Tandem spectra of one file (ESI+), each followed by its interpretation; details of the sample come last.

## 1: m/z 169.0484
109.0573 50
123.1145 43
125.9643 88
126.9907 36
131.0086 69
133.0181 85
136.9837 31
137.0224 999 C7H5O3+
144.9797 57
147.9725 47
148.0243 137
151.0334 59
153.0627 52
153.0919 66
169.0479 374 C8H9O4+ (precursor)
Interpretation: Best ion formula, uncertain: C8H9O4+. Possibly formed in the source. RT 2.4 min.

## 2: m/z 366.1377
91.0535 88 C7H7+
127.0399 105
147.0423 999 C9H7O2+
148.0462 285
175.0428 73
177.0055 71
177.0557 94
185.0597 69 C12H9O2+
203.0782 329
221.0984 67 C9H17O6+
231.0470 109 C9H11O7+
237.0269 105
244.0959 73
248.0234 73
249.0573 216 C9H13O8+
288.0629 86
301.0840 67
364.2645 147
Interpretation: Best ion formula, uncertain: C14H24NO10+. This scan alone may not settle the call. RT 1.9 min.

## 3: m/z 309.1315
105.0640 108
113.0554 122
119.0843 283 C9H11+
121.1008 203 C9H13+
123.0435 213 C7H7O2+
125.0604 140
135.0774 199
145.0641 148 C10H9O+
149.0588 263 C9H9O2+
159.1166 421 C12H15+
177.1283 201
187.1099 225 C13H15O+
188.1089 110
195.1321 168
205.1207 999 C13H17O2+
223.1310 185 C13H19O3+
229.0251 114
309.1300 134 C16H21O6+ (precursor)
Interpretation: The ion is C16H21O6+. This scan alone may not settle the call. RT 1.8 min.

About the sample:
Organism: Citrus sinensis
Mass spectrometer: maXis 4G
Preparation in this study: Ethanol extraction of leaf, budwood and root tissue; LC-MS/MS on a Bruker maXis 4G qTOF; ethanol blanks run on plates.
Disease rating: 3.5
Strain: Parson Brown scion
Material: Roots
Setting: orchard grove
Extract: ethanol
Genotype: rootstock Sour Orange
Health: Sick
Data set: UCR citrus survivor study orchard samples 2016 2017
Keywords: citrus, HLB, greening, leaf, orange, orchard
